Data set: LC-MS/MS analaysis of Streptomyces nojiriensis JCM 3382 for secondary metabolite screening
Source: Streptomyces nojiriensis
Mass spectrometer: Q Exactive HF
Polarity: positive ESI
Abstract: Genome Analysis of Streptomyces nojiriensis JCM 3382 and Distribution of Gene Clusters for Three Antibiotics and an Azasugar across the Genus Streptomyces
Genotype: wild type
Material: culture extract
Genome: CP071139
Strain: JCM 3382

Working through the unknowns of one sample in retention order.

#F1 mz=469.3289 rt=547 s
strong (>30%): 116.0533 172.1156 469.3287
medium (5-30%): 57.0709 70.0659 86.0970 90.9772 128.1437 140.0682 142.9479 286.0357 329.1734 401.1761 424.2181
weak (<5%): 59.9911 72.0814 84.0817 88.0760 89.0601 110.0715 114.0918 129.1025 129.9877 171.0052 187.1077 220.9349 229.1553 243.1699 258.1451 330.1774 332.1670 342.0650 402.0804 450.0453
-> Small ions: 128.1437 C8H18N+, 89.0601 C4H9O2+, 86.0970 C5H12N+, 72.0814 C4H10N+.

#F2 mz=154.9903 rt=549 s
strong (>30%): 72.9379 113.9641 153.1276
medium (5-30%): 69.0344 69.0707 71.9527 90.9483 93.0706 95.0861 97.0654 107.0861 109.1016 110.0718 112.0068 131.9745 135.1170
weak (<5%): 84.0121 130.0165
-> Likely iron adduct ion: FeC4H7N2O+.

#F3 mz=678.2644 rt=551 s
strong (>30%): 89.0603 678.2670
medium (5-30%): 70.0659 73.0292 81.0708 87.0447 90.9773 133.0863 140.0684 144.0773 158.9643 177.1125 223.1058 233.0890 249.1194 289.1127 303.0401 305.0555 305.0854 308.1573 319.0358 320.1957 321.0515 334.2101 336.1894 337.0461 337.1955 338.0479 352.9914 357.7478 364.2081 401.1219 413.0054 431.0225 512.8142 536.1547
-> Small ions: 144.0773 C5H10N3O2+, 133.0863 C6H13O3+, 89.0603 C4H9O2+, 87.0447 C4H7O2+. Often a marker: 133.0863 (polyethylene glycol unit), 89.0603 (polyethylene glycol unit); isomers are possible.

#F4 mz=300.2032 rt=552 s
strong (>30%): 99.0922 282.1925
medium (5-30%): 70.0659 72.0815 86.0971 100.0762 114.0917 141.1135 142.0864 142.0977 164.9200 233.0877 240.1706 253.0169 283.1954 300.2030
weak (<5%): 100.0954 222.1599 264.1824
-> C13H26N5O3+; most likely C13H25N5O3 as [M+H]+. No structure assigned.
Structure candidates for C13H25N5O3 [M+H]+, most likely first: CC(=O)NC(C(=O)NC(C=O)CCCNC(=N)N)C(C)C (in silico): 0.15; not listed: 0.85
Annotated peaks: m/z 300.2030 C13H26N5O3+ precursor; m/z 282.1925 C13H24N5O2+ (H2O lost); m/z 264.1824 C13H22N5O+ (2 H2O lost); m/z 240.1706 C12H22N3O2+ (CH4N2O lost); m/z 142.0977 C6H12N3O+ (C7H14N2O2 lost); m/z 142.0864 C7H12NO2+ (C6H14N4O lost); m/z 141.1135 C6H13N4+ (C7H13NO3 lost); m/z 114.0917 C6H12NO+ (C7H14N4O2 lost); m/z 100.0762 C5H10NO+; m/z 99.0922 C5H11N2+; m/z 86.0971 C5H12N+; m/z 72.0815 C4H10N+; m/z 70.0659 C4H8N+

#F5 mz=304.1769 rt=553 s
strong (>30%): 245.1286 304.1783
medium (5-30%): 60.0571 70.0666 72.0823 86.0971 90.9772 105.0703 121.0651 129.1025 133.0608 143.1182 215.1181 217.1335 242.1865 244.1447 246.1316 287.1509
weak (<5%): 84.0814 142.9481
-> Best ion formula, uncertain: C15H22N5O2+. The call may need more than this one scan.
Structure candidates for C15H21N5O2 [M+H]+, most likely first: N=C(N)NCCCC1NC(=O)C(Cc2ccccc2)NC1=O: 0.15; not listed: 0.85
Annotated peaks: m/z 304.1783 C15H22N5O2+ precursor; m/z 287.1509 C15H19N4O2+ (NH3 lost); m/z 245.1286 C14H17N2O2+ (CH5N3 lost); m/z 244.1447 C14H18N3O+ (CH4N2O lost); m/z 217.1335 C13H17N2O+ (C2H5N3O lost); m/z 215.1181 C13H15N2O+ (C2H7N3O lost); m/z 143.1182 C7H15N2O+ (C8H7N3O lost); m/z 129.1025 C6H13N2O+ (C9H9N3O lost); m/z 121.0651 C8H9O+ (C7H13N5O lost); m/z 105.0703 C8H9+ (C7H13N5O2 lost); m/z 86.0971 C5H12N+; m/z 84.0814 C5H10N+

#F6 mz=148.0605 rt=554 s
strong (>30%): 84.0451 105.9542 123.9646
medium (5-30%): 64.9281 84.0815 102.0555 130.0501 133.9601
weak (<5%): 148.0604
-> The ion is C5H10NO4+. Much of the strong signal is not assigned to this ion.

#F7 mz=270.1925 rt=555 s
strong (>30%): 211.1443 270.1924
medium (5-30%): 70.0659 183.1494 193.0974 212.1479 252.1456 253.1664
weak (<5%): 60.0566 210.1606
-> [M+H]+ of C12H23N5O2; a weak lead is cyclo(L-Leu-Arg), CC(C)CC1NC(=O)C(CCCNC(=N)N)NC1=O or something close to it. Class: Carboxylic acids and derivatives.
Structure candidates for C12H23N5O2 [M+H]+, most likely first: cyclo(L-Leu-Arg), CC(C)CC1NC(=O)C(CCCNC(=N)N)NC1=O: 0.36; CCC(C)C1NC(=O)C(CCCNC(=N)N)NC1=O (in silico): 0.08; not listed: 0.56
Annotated peaks: m/z 270.1924 C12H24N5O2+ precursor; m/z 253.1664 C12H21N4O2+ (NH3 lost); m/z 211.1443 C11H19N2O2+ (CH5N3 lost); m/z 210.1606 C11H20N3O+ (CH4N2O lost); m/z 183.1494 C10H19N2O+ (C2H5N3O lost); m/z 70.0659 C4H8N+

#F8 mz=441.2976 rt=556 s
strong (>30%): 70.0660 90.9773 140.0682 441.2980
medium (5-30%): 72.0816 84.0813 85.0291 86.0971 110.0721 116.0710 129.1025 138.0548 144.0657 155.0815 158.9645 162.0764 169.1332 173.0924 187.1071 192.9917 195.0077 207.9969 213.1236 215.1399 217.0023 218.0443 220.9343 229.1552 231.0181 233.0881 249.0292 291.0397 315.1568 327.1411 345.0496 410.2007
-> Small ions: 173.0924 C7H13N2O3+, 162.0764 C6H12NO4+, 144.0657 C6H10NO3+, 129.1025 C6H13N2O+, 116.0710 C5H10NO2+, 86.0971 C5H12N+, 85.0291 C4H5O2+, 84.0813 C5H10N+. Often a marker: 86.0971 (leucine or isoleucine immonium); isomers are possible.

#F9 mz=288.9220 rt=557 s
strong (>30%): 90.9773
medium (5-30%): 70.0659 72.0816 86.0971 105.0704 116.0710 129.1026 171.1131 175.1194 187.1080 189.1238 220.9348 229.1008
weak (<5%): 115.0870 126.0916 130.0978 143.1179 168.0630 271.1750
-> Small ions: 86.0971 C5H12N+.

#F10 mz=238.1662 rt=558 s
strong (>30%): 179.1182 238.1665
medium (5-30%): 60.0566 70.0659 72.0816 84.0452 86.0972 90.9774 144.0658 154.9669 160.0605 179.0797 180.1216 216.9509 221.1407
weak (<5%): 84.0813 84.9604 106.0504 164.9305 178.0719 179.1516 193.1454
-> C11H20N5O+; most likely C11H19N5O as [M+H]+. No structure assigned.
Structure candidates for C11H19N5O [M+H]+, most likely first: Argvalin, CC(C)c1ncc(CCCN=C(N)N)[nH]c1=O: 0.38; not listed: 0.62
Annotated peaks: m/z 238.1665 C11H20N5O+ precursor; m/z 193.1454 C10H17N4+ (CH3NO lost); m/z 179.1182 C10H15N2O+ (CH5N3 lost); m/z 86.0972 C5H12N+ (C6H8N4O lost); m/z 84.0813 C5H10N+ (C6H10N4O lost); m/z 84.0452 C4H6NO+ (C7H14N4 lost); m/z 72.0816 C4H10N+ (C7H10N4O lost); m/z 70.0659 C4H8N+ (C7H12N4O lost)

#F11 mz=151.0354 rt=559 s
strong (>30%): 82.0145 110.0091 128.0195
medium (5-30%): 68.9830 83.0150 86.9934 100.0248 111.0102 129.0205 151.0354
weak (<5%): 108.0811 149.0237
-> Likely magnesium adduct ion: MgC5H7N2O2+. This scan alone may not settle the call.

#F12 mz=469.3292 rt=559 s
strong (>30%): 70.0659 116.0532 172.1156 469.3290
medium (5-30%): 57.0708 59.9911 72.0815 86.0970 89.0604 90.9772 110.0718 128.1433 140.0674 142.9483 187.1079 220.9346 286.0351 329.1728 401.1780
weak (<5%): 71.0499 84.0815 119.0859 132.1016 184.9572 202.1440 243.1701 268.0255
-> Small ions: 110.0718 C5H8N3+, 89.0604 C4H9O2+, 86.0970 C5H12N+.

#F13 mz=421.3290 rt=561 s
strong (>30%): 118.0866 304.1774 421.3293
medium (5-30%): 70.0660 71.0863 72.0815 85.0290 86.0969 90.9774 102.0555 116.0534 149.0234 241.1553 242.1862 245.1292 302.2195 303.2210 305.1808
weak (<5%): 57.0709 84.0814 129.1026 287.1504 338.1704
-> Small ions: 149.0234 C8H5O3+, 118.0866 C5H12NO2+, 102.0555 C4H8NO2+, 86.0969 C5H12N+, 85.0290 C4H5O2+, 72.0815 C4H10N+.

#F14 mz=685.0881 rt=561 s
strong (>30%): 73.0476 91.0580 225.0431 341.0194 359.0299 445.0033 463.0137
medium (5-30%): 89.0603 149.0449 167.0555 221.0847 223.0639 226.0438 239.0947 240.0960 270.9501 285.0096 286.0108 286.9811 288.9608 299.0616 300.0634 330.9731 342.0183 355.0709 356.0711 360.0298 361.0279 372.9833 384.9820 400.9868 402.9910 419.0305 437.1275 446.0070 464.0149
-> Likely siloxane background ion.

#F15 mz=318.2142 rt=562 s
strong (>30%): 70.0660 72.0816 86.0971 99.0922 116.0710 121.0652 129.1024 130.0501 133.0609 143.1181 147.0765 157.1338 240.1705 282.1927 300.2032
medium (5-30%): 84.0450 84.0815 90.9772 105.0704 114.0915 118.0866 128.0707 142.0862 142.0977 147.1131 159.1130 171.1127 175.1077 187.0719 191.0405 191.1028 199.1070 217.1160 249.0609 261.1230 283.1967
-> Best ion formula, uncertain: C13H28N5O4+. Another ion of the same compound would help confirm this.
Annotated peaks: m/z 300.2032 C13H26N5O3+ (H2O lost); m/z 282.1927 C13H24N5O2+ (2 H2O lost); m/z 240.1705 C12H22N3O2+ (CH6N2O2 lost); m/z 199.1070 C7H13N5O2+•; m/z 191.1028 C7H15N2O4+ (C6H13N3 lost); m/z 187.0719 C7H11N2O4+ (C6H17N3 lost); m/z 175.1077 C7H15N2O3+ (C6H13N3O lost); m/z 171.1127 C8H15N2O2+ (C5H13N3O2 lost); m/z 159.1130 C7H15N2O2+ (C6H13N3O2 lost); m/z 157.1338 C8H17N2O+ (C5H11N3O3 lost); m/z 147.1131 C6H15N2O2+ (C7H13N3O2 lost); m/z 147.0765 C5H11N2O3+ (C8H17N3O lost); m/z 143.1181 C7H15N2O+ (C6H13N3O3 lost); m/z 142.0977 C6H12N3O+ (C7H16N2O3 lost); m/z 142.0862 C7H12NO2+ (C6H16N4O2 lost); m/z 133.0609 C4H9N2O3+ (C9H19N3O lost); m/z 130.0501 C5H8NO3+ (C8H20N4O lost); m/z 129.1024 C6H13N2O+ (C7H15N3O3 lost); m/z 128.0707 C6H10NO2+ (C7H18N4O2 lost); m/z 121.0652 C8H9O+ (C5H19N5O3 lost); m/z 118.0866 C5H12NO2+; m/z 116.0710 C5H10NO2+; m/z 114.0915 C6H12NO+; m/z 105.0704 C8H9+; m/z 99.0922 C5H11N2+; m/z 86.0971 C5H12N+; m/z 84.0815 C5H10N+; m/z 84.0450 C4H6NO+; m/z 72.0816 C4H10N+; m/z 70.0660 C4H8N+

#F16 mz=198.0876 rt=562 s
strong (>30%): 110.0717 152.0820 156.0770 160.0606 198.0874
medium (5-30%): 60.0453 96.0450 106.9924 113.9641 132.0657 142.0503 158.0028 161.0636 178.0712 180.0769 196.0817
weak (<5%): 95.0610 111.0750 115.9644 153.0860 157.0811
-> [M+H]+ of C8H11N3O3; a weak lead is N-Acetylhistidine, CC(=O)NC(Cc1cnc[nH]1)C(=O)O or something close to it.
Structure candidates for C8H11N3O3 [M+H]+, most likely first: N-Acetylhistidine, CC(=O)NC(Cc1cnc[nH]1)C(=O)O: 0.29; not listed: 0.71
Annotated peaks: m/z 180.0769 C8H10N3O2+ (H2O lost); m/z 156.0770 C6H10N3O2+ (C2H2O lost); m/z 152.0820 C7H10N3O+ (CH2O2 lost); m/z 142.0503 C6H8NO3+ (C2H4N2 lost); m/z 132.0657 C5H10NO3+ (C3H2N2 lost); m/z 110.0717 C5H8N3+ (C3H4O3 lost); m/z 96.0450 C5H6NO+ (C3H6N2O2 lost); m/z 95.0610 C5H7N2+ (C3H5NO3 lost); m/z 60.0453 C2H6NO+ (C6H6N2O2 lost)
